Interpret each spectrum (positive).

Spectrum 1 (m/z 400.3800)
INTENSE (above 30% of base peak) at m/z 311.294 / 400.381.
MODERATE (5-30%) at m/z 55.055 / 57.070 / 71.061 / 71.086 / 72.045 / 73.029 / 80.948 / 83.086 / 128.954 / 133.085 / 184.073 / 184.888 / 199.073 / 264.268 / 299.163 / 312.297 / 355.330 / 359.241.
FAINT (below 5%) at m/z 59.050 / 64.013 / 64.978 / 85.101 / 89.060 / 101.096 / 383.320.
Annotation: Tentative composition C24H50NO3+. Confidence 0.69. RT 5.1 min.
Peak assignments: m/z 55.055 C4H7+; m/z 57.070 C4H9+; m/z 71.086 C5H11+; m/z 72.045 C3H6NO+; m/z 73.029 C3H5O2+; m/z 83.086 C6H11+; m/z 101.096 C6H13O+; m/z 311.294 C20H39O2+ (loss of C4H11NO); m/z 400.381 precursor

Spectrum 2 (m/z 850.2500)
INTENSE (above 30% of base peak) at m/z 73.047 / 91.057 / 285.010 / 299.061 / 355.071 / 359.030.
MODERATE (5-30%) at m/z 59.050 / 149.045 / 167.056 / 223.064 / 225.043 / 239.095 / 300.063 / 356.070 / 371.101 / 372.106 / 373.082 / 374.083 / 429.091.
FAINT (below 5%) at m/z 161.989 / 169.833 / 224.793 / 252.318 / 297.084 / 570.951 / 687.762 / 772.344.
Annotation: Reads as siloxane background ion. Confidence 0.95. RT 5.2 min.

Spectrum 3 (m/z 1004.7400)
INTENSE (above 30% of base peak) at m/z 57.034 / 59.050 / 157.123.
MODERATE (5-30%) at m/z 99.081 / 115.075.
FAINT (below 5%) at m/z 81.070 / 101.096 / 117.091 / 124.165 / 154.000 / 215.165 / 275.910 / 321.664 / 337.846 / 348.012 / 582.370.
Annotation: Small ions: 59.050 C3H7O+, 57.034 C3H5O+. RT 5.3 min.

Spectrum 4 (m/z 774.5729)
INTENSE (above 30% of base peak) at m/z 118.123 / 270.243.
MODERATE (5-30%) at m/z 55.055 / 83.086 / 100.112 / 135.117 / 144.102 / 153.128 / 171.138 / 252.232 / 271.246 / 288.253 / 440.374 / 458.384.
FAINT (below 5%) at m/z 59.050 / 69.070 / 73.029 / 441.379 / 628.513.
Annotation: [M+H]+ of C42H79NO11; a weak lead is Rhizoleucinoside, CCCCCCCC(CC(=O)NC(CO)CC(C)C)OC(=O)CC(CCCCCCC)OC(=O)CC(CCCCCCC)OC1OC(C)C(O)C(O)C1O or something close to it. Confidence 0.53. RT 5.4 min.
Candidates for C42H79NO11 [M+H]+, with the chance of each: Rhizoleucinoside, CCCCCCCC(CC(=O)NC(CO)CC(C)C)OC(=O)CC(CCCCCCC)OC(=O)CC(CCCCCCC)OC1OC(C)C(O)C(O)C1O, p=0.53; none of these, p=0.47
Peak assignments: m/z 55.055 C4H7+; m/z 69.070 C5H9+; m/z 83.086 C6H11+; m/z 100.112 C6H14N+; m/z 118.123 C6H16NO+; m/z 135.117 C10H15+; m/z 144.102 C7H14NO2+; m/z 153.128 C10H17O+; m/z 171.138 C10H19O2+; m/z 252.232 C16H30NO+; m/z 270.243 C16H32NO2+; m/z 288.253 C16H34NO3+; m/z 440.374 C26H50NO4+; m/z 458.384 C26H52NO5+

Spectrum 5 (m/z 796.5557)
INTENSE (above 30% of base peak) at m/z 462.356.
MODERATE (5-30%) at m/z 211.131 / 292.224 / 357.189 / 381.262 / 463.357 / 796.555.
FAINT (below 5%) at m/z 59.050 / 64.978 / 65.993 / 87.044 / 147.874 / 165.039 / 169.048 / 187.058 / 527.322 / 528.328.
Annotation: [M+Na]+ of C42H79NO11; a weak lead is Rhizoleucinoside, CCCCCCCC(CC(=O)NC(CO)CC(C)C)OC(=O)CC(CCCCCCC)OC(=O)CC(CCCCCCC)OC1OC(C)C(O)C(O)C1O or something close to it. Likely class: Fatty Acyls. Confidence 0.66. RT 5.5 min.
Candidates for C42H79NO11 [M+Na]+, with the chance of each: Rhizoleucinoside, CCCCCCCC(CC(=O)NC(CO)CC(C)C)OC(=O)CC(CCCCCCC)OC(=O)CC(CCCCCCC)OC1OC(C)C(O)C(O)C1O, p=0.66; none of these, p=0.34
Peak assignments: m/z 211.131 C10H20NaO3+; m/z 292.224 C16H31NNaO2+; m/z 796.555 precursor

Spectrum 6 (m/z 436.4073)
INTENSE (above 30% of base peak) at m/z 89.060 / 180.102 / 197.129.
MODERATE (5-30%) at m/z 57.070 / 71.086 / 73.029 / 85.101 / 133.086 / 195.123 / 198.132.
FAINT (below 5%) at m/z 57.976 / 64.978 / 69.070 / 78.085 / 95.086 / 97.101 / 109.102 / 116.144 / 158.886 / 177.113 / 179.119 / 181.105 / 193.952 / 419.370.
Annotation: Small ions: 89.060 C4H9O2+, 85.101 C6H13+, 73.029 C3H5O2+, 71.086 C5H11+, 57.070 C4H9+. RT 5.6 min.

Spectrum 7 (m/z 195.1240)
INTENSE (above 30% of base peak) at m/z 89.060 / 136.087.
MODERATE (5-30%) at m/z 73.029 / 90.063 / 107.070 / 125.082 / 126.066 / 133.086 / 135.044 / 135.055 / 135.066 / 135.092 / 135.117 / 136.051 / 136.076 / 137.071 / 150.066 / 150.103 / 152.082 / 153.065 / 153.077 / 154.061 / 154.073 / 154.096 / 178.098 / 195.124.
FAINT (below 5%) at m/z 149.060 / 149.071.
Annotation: Tentative composition C9H15N4O+. Confidence 0.60. RT 5.7 min.
Peak assignments: m/z 125.082 C5H9N4+ (loss of C4H6O); m/z 126.066 C5H8N3O+ (loss of C4H7N); m/z 135.055 C7H7N2O+ (loss of C2H8N2); m/z 135.066 C6H7N4+ (loss of C3H8O); m/z 135.092 C8H11N2+ (loss of CH4N2O); m/z 136.051 C6H6N3O+ (loss of C3H9N); m/z 136.076 C8H10NO+ (loss of CH5N3); m/z 136.087 C7H10N3+ (loss of C2H5NO); m/z 137.071 C7H9N2O+ (loss of C2H6N2); m/z 149.071 C8H9N2O+ (loss of CH6N2); m/z 150.066 C7H8N3O+ (loss of C2H7N); m/z 150.103 C8H12N3+ (loss of CH3NO); m/z 152.082 C7H10N3O+ (loss of C2H5N); m/z 153.077 C6H9N4O+ (loss of C3H6); m/z 154.096 C7H12N3O+ (loss of C2H3N); m/z 178.098 C9H12N3O+ (loss of NH3); m/z 195.124 precursor

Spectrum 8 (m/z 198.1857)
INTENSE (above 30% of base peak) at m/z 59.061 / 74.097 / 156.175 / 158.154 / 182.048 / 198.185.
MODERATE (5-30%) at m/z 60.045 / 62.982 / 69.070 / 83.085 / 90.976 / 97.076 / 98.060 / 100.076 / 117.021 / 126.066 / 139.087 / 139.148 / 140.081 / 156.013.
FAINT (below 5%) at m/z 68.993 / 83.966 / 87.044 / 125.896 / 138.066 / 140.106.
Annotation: C12H24NO+; most likely C12H23NO as [M+H]+. No structure assigned. Confidence 0.90. RT 7.5 min.
Candidates for C12H23NO [M+H]+, with the chance of each: N-dec-9-enylacetamide, C=CCCCCCCCCNC(C)=O, p=0.16; none of these, p=0.84
Peak assignments: m/z 60.045 C2H6NO+; m/z 69.070 C5H9+; m/z 74.097 C4H12N+; m/z 83.085 C6H11+; m/z 98.060 C5H8NO+; m/z 100.076 C5H10NO+ (loss of C7H14); m/z 139.148 C10H19+ (loss of C2H5NO); m/z 140.106 C8H14NO+ (loss of C4H10); m/z 156.175 C10H22N+ (loss of C2H2O); m/z 158.154 C9H20NO+ (loss of C3H4); m/z 198.185 precursor

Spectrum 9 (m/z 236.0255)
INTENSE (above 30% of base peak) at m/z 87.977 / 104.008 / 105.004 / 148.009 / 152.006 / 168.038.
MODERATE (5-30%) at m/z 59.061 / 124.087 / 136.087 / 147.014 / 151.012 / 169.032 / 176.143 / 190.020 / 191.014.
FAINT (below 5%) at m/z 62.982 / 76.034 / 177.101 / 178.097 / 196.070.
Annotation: Losses from the precursor: CH2O2 to 190.020. RT 7.5 min.

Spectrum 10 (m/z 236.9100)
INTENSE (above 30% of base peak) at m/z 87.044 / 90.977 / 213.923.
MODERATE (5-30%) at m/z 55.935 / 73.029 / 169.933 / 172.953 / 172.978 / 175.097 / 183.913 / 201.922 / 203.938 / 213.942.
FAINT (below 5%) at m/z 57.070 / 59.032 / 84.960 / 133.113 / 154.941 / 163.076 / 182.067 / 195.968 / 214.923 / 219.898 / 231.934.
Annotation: Reads as inorganic or metal-containing ion. Confidence 0.80. RT 8.3 min.

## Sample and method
Source: Homo sapiens
Instrument: Q Exactive
Extract: ethanol-water (9:1)
Run type: standard
Method: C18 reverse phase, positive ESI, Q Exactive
